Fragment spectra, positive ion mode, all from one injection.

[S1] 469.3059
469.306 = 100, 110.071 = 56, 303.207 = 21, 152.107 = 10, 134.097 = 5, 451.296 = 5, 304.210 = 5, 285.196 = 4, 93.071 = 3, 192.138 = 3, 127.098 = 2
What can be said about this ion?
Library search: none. No formula scored well. Fragments with one fitting formula: 152.107 C9H14NO+, 134.097 C9H12N+, 93.071 C7H9+. Observed at 407 s.

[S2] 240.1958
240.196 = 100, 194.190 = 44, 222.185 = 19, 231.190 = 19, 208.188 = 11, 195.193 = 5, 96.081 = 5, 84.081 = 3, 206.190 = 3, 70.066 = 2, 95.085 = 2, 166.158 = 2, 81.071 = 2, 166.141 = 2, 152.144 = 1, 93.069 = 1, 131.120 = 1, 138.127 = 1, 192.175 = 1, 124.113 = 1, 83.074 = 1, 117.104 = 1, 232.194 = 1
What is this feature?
Ion formula probably C14H26NO2+. Estimated probability 0.66. Observed at 410 s.
Annotated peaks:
  70.066 C4H8N+
  84.081 C5H10N+
  95.085 C7H11+
  96.081 C6H10N+
  166.158 C11H20N+ (C3H6O2 lost)
  194.190 C13H24N+ (CH2O2 lost)
  222.185 C14H24NO+ (H2O lost)
  240.196 precursor

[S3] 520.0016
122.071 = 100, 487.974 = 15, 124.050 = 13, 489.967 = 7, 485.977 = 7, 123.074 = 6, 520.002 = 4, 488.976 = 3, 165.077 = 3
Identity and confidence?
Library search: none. No formula scored well. Fragments with one fitting formula: 124.050 C5H6N3O+, 122.071 C6H8N3+. Observed at 410 s.

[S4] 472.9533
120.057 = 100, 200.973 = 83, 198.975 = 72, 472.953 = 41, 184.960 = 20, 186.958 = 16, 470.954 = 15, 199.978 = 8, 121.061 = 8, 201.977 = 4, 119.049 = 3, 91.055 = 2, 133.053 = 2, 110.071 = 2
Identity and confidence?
Likely inorganic or metal-containing ion. Estimated probability 0.80. Observed at 439 s.

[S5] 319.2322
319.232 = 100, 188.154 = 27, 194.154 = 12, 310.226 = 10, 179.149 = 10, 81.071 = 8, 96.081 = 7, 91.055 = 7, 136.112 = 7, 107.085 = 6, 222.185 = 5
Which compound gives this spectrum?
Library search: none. No formula scored well. Fragments with one fitting formula: 107.085 C8H11+, 96.081 C6H10N+, 91.055 C7H7+, 81.071 C6H9+. Possible markers: 91.055 (benzyl or tropylium). Observed at 443 s.

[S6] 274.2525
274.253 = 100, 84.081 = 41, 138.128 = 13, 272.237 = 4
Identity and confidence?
C19H32N+; most likely C19H31N as [M+H]+. No structure assigned. Estimated probability 0.74. Observed at 485 s.
Annotated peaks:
  84.081 C5H10N+
  138.128 C9H16N+
  274.253 precursor

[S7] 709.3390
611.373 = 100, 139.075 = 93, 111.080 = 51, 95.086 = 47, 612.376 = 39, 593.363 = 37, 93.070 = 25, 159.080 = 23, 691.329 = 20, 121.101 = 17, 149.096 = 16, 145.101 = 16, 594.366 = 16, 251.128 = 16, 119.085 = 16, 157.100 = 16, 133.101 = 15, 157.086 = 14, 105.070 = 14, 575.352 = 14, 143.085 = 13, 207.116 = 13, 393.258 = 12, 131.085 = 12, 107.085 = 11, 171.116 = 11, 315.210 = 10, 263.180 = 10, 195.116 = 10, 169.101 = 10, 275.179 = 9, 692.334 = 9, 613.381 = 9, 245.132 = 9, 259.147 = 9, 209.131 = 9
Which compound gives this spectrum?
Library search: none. No formula scored well. Mass differences fit H2O to 691.329. Fragments with one fitting formula: 171.116 C13H15+, 169.101 C13H13+, 157.100 C12H13+, 157.086 C8H13O3+, 149.096 C10H13O+, 145.101 C11H13+, 143.085 C11H11+, 133.101 C10H13+, 131.085 C10H11+, 121.101 C9H13+, 119.085 C9H11+, 111.080 C7H11O+, 107.085 C8H11+, 105.070 C8H9+, 95.086 C7H11+, 93.070 C7H9+. Observed at 522 s.

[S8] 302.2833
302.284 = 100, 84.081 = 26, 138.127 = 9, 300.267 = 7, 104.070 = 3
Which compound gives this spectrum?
C21H36N+; most likely C21H35N as [M+H]+. No structure assigned. Estimated probability 0.71. Observed at 522 s.
Annotated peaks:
  84.081 C5H10N+
  138.127 C9H16N+
  302.284 precursor

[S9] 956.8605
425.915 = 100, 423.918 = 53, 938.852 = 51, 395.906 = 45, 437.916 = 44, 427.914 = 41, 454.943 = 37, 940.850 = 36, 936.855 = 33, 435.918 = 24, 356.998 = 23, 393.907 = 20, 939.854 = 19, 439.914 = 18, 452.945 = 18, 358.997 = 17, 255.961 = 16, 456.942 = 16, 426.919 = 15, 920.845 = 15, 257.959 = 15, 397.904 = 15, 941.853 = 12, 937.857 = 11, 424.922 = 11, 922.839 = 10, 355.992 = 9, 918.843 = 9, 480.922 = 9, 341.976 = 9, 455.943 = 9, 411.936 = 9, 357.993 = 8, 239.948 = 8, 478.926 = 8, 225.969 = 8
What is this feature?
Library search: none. No formula scored well. Mass differences fit H2O to 938.852, HF to 936.855. Observed at 527 s.

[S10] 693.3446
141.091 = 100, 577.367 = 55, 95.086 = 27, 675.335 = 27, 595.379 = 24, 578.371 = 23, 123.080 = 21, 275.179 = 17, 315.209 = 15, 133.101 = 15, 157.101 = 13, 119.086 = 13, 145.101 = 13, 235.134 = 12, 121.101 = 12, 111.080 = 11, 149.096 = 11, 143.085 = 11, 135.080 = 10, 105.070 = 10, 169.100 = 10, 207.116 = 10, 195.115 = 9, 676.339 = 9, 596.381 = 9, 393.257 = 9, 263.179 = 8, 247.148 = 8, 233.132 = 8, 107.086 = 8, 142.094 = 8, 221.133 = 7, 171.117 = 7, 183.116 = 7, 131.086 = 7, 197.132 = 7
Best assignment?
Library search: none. No formula scored well. Mass differences fit H2O to 675.335. Fragments with one fitting formula: 171.117 C13H15+, 157.101 C12H13+, 149.096 C10H13O+, 145.101 C11H13+, 143.085 C11H11+, 133.101 C10H13+, 131.086 C10H11+, 123.080 C8H11O+, 121.101 C9H13+, 119.086 C9H11+, 107.086 C8H11+, 105.070 C8H9+, 95.086 C7H11+. Observed at 539 s.

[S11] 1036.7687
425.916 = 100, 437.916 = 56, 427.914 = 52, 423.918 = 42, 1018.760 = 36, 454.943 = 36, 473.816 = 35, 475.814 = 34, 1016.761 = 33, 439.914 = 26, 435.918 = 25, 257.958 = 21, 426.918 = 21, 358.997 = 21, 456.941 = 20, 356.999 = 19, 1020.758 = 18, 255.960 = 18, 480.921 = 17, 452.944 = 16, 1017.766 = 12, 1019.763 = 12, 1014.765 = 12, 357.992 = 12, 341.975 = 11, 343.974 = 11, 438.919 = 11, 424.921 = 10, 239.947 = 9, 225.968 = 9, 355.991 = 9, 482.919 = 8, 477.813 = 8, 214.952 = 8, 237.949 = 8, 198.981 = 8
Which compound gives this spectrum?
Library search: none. No formula scored well. Mass differences fit H2O to 1018.760, HF to 1016.761. Observed at 544 s.

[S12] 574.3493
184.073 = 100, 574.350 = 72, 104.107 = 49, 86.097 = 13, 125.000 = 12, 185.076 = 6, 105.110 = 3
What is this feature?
Ion formula probably C29H53NO8P+. Observed at 584 s.
Annotated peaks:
  86.097 C5H12N+
  104.107 C5H14NO+
  125.000 C2H6O4P+
  184.073 C5H15NO4P+
  574.350 precursor

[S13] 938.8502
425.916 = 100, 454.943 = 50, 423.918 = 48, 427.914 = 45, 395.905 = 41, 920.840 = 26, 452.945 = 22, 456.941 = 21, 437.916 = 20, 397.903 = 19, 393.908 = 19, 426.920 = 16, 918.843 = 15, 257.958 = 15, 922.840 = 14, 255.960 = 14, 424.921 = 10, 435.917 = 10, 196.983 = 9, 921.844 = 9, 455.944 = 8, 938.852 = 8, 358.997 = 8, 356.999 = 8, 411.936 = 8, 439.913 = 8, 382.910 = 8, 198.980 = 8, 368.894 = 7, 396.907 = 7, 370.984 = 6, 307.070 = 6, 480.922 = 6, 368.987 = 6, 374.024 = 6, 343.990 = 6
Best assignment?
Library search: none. No formula scored well. Mass differences fit H2O to 920.840, HF to 918.843. Observed at 594 s.

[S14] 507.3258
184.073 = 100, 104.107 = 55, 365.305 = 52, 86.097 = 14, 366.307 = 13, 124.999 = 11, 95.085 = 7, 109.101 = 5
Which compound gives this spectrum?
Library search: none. No formula scored well. Fragments with one fitting formula: 104.107 C5H14NO+, 95.085 C7H11+, 86.097 C5H12N+. Possible markers: 104.107 (choline). Observed at 660 s.

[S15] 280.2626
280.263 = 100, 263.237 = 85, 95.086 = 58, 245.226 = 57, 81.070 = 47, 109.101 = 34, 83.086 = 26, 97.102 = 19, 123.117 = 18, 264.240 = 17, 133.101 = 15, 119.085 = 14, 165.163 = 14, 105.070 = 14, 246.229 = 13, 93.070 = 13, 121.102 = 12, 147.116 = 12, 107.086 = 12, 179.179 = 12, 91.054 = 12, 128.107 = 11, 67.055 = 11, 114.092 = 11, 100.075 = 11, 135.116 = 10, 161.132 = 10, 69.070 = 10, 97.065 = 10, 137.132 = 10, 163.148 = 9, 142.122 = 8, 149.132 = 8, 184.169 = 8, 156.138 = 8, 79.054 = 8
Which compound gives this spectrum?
Tentatively the lipid FA 18:2 amide (C18H33NO, [M+H]+). Estimated probability 0.64. Observed at 773 s.
Annotated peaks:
  67.055 C5H7+
  69.070 C5H9+
  79.054 C6H7+
  81.070 C6H9+
  83.086 C6H11+
  91.054 C7H7+
  93.070 C7H9+
  95.086 C7H11+
  97.065 C6H9O+
  97.102 C7H13+
  100.075 C5H10NO+
  105.070 C8H9+
  107.086 C8H11+
  109.101 C8H13+
  114.092 C6H12NO+
  119.085 C9H11+
  121.102 C9H13+
  123.117 C9H15+
  128.107 C7H14NO+
  133.101 C10H13+
  135.116 C10H15+
  137.132 C10H17+
  142.122 C8H16NO+
  147.116 C11H15+
  149.132 C11H17+
  156.138 C9H18NO+
  163.148 C12H19+
  165.163 C12H21+
  179.179 C13H23+
  184.169 C11H22NO+ (C7H12 lost)
  245.226 C18H29+ (H2O + NH3 lost)
  263.237 C18H31O+ (NH3 lost)
  280.263 precursor

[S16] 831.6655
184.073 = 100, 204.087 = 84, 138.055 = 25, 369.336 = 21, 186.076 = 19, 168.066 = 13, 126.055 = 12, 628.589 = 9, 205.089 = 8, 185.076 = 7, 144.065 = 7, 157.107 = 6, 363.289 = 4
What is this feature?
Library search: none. No formula scored well. Fragments with one fitting formula: 168.066 C8H10NO3+, 144.065 C6H10NO3+, 138.055 C7H8NO2+, 126.055 C6H8NO2+. Observed at 938 s.

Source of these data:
Source: Ianthella (sponge)
Extract: dichloromethane-methanol (1:1)
Material: frozen sponge tissue
Setting: Guam
Method: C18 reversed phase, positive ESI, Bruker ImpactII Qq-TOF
Project: Mass spec data for marine sponges of disparate phylogeny
Keywords: Marine sponge, Natural products
